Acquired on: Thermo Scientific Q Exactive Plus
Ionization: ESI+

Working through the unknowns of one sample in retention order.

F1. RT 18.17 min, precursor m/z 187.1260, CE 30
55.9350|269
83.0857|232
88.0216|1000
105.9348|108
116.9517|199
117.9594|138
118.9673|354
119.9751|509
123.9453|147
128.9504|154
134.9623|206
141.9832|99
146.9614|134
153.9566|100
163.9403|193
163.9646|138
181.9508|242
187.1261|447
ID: Ion formula probably C9H19N2S+. Much of the strong signal is not assigned to this ion. The spectrum may be mixed.

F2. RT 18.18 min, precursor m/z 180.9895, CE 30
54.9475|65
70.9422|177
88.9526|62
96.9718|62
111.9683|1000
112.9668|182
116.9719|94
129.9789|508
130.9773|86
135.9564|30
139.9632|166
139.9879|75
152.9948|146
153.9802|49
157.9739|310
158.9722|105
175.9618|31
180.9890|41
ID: Likely inorganic or metal-containing ion. (p = 0.80)

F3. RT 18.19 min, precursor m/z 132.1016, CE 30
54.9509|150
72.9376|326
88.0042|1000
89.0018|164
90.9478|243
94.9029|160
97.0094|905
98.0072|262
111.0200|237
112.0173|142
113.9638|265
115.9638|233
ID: Ion formula probably C6H14NO2+. Much of the strong signal is not assigned to this ion. The spectrum may be mixed.

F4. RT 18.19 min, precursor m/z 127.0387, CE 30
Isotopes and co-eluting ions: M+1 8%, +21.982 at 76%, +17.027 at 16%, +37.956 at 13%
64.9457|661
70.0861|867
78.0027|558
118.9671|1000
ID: Ion formula probably C6H7O3+. Much of the strong signal is not assigned to this ion.

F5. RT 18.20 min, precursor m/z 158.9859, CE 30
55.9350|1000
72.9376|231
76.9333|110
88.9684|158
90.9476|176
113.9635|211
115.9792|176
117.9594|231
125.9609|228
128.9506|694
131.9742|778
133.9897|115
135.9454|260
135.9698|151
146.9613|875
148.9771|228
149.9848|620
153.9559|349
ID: Likely inorganic or metal-containing ion. (p = 0.80) The spectrum may be mixed.

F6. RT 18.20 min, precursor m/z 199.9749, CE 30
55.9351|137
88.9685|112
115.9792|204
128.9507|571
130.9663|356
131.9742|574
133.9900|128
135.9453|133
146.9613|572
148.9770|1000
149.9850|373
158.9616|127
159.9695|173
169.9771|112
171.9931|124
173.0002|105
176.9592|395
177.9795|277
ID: Likely inorganic or metal-containing ion. (p = 0.80)

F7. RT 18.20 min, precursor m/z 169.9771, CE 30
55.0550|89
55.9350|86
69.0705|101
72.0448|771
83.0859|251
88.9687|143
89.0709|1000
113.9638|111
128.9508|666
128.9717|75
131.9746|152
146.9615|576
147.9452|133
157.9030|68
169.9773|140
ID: Likely inorganic or metal-containing ion. A better scan would help confirm this. (p = 0.78)

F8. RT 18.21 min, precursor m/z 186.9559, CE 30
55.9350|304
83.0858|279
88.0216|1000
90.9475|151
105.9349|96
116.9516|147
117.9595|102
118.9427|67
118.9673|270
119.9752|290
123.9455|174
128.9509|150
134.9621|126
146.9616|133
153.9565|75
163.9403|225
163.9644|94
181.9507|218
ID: Likely inorganic or metal-containing ion. (p = 0.80) The spectrum may be mixed.

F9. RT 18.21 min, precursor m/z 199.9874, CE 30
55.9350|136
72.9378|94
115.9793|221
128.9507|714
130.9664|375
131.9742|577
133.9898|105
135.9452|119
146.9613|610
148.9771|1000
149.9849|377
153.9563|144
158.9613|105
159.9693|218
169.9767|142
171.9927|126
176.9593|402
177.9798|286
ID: Likely inorganic or metal-containing ion. (p = 0.80) The spectrum may be mixed.

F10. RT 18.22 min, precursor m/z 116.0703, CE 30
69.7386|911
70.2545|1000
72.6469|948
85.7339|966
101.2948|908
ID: Ion formula probably C5H10NO2+. A better scan would help confirm this. Much of the strong signal is not assigned to this ion. The spectrum may be mixed.

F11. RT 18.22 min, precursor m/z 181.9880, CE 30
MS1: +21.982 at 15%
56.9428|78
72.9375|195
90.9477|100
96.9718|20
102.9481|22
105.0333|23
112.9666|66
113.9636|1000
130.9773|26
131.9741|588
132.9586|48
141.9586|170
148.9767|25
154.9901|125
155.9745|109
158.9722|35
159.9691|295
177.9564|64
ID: Likely inorganic or metal-containing ion. (p = 0.80)

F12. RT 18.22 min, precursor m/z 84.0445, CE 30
53.0029|16 C3HO+
56.0501|344 C3H6N+
59.9310|12
65.9187|10
67.0545|15
69.9853|27
80.0005|13
84.0445|1000 C4H6NO+ (precursor)
ID: Likely formula C4H5NO ([M+H]+, ion C4H6NO+). (p = 0.79) The spectrum may be mixed.

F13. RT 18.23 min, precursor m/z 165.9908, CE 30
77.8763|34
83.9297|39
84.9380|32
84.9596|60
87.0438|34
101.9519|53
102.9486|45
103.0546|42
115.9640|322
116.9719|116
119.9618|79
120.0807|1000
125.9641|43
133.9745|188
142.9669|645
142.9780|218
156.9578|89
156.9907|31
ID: Likely inorganic or metal-containing ion. (p = 0.80) The spectrum may be mixed.

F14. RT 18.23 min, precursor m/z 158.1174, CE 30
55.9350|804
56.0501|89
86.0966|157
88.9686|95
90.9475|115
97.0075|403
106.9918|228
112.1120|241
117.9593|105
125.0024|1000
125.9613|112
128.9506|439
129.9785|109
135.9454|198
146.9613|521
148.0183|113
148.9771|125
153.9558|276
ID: Ion formula probably C8H16NO2+. The call may need more than this one scan. Much of the strong signal is not assigned to this ion. The spectrum may be mixed.

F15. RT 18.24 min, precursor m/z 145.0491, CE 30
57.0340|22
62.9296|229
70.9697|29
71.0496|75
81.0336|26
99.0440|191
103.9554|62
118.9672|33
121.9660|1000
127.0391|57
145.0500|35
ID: Composition C6H9O4+; not identified further. Much of the strong signal is not assigned to this ion. The spectrum may be mixed.
